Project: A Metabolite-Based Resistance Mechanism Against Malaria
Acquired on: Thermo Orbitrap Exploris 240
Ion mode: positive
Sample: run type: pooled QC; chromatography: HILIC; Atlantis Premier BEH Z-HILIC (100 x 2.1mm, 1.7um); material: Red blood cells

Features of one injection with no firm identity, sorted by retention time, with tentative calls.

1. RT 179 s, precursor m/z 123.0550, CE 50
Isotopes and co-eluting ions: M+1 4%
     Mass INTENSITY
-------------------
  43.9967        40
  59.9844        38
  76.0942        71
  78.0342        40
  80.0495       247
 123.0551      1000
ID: C6H7N2O+; most likely C6H6N2O as [M+H]+. No structure assigned. Estimated probability 0.88.
Peaks:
- 78.0342 C5H4N+ loss of CH3NO
- 80.0495 C5H6N+ loss of HNCO
- 123.0551 C6H7N2O+ (precursor)
Possible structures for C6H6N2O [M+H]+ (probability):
- Nicotinamide, NC(=O)c1cccnc1: 37%
- Isonicotinamide, NC(=O)c1ccncc1: 6%
- something else: 57%

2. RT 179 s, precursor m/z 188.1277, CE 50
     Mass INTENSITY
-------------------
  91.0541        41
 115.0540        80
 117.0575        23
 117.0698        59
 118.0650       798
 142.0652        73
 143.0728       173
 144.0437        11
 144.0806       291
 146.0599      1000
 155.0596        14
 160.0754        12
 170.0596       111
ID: Composition C9H18NO3+; not identified further. A better scan would help confirm this. Much of the strong signal is not assigned to this ion. The spectrum may be mixed.

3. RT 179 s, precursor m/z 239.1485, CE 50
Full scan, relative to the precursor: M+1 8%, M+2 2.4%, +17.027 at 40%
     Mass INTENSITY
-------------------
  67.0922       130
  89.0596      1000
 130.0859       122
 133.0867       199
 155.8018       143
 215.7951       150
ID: [M+H]+ of C10H22O6; best candidate, uncertain: pentaethylene glycol, OCCOCCOCCOCCOCCO. Estimated probability 0.57.
Peaks:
- 89.0596 C4H9O2+
- 133.0867 C6H13O3+
Possible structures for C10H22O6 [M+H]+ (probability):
- pentaethylene glycol, OCCOCCOCCOCCOCCO: 57%
- something else: 43%

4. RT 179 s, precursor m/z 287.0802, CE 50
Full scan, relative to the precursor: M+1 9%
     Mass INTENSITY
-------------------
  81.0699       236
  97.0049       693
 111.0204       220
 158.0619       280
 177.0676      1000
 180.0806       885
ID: Ion formula probably C9H21O6P2+. Estimated probability 0.70.
Peaks:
- 81.0699 C6H9+
- 97.0049 CH6O3P+
- 111.0204 C2H8O3P+
- 177.0676 C7H14O3P+
Possible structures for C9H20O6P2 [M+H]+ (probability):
- CCC1(COP(C)(=O)OC)COP(C)(=O)OC1: 37%
- something else: 63%

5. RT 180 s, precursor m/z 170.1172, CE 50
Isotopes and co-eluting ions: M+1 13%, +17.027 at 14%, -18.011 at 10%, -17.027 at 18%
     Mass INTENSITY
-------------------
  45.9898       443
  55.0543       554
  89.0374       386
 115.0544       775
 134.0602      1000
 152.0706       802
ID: Composition C9H16NO2+; not identified further. A better scan would help confirm this.

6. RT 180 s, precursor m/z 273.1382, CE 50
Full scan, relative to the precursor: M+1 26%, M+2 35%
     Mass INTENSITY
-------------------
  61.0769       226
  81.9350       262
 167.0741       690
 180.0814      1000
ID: Composition C19H17N2+; not identified further. A better scan would help confirm this.

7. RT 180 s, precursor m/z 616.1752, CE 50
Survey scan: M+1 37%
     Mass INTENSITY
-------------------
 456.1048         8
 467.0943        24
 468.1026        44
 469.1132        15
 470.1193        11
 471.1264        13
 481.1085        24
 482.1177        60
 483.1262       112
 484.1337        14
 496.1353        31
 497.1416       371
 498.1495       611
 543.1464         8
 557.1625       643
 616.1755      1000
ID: Formula candidates: C35H29F3NO4S+ (100% of fragment height).

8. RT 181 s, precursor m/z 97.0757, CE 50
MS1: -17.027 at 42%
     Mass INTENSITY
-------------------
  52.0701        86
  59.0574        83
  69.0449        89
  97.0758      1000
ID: C5H9N2+; most likely C5H8N2 as [M+H]+. No structure assigned.

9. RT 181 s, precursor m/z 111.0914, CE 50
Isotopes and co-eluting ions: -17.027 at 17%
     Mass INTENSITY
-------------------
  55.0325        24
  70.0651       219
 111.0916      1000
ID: Composition C6H11N2+; not identified further. A better scan would help confirm this. Estimated probability 0.97.
Peaks:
- 70.0651 C4H8N+ loss of C2H3N
- 111.0916 C6H11N2+ (precursor)

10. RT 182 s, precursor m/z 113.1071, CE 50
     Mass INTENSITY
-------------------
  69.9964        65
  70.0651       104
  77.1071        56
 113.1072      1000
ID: C6H13N2+; most likely C6H12N2 as [M+H]+. No structure assigned.

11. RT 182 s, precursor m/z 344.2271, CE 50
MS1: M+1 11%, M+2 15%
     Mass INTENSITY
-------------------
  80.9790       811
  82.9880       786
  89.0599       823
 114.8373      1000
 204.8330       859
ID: Ion formula probably C14H34NO8+. Much of the strong signal is not assigned to this ion.

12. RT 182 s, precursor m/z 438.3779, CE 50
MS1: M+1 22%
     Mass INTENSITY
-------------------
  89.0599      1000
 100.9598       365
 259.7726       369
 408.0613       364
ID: Ion formula probably C23H52NO6+. A better scan would help confirm this. Much of the strong signal is not assigned to this ion.

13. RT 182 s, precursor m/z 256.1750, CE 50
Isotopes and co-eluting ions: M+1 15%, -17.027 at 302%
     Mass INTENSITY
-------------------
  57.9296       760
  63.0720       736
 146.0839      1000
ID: Composition C10H26NO6+; not identified further. Another ion of the same compound would help confirm this. Much of the strong signal is not assigned to this ion.

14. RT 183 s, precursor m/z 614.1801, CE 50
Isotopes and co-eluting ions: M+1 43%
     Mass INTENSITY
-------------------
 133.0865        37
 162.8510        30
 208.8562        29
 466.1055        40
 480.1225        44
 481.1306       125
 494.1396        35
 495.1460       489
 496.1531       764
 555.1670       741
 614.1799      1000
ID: Formula candidates: C37H28NO8+ (86% of fragment height).

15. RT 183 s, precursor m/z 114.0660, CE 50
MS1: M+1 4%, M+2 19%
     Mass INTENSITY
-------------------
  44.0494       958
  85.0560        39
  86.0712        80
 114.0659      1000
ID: C4H8N3O+; most likely C4H7N3O as [M+H]+. No structure assigned. Estimated probability 0.83.
Peaks:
- 44.0494 C2H6N+ loss of C2H2N2O
- 86.0712 C3H8N3+ loss of CO
- 114.0659 C4H8N3O+ (precursor)
Possible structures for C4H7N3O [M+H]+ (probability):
- Creatinine, CN1CC(=O)NC1=N: 37%
- something else: 63%
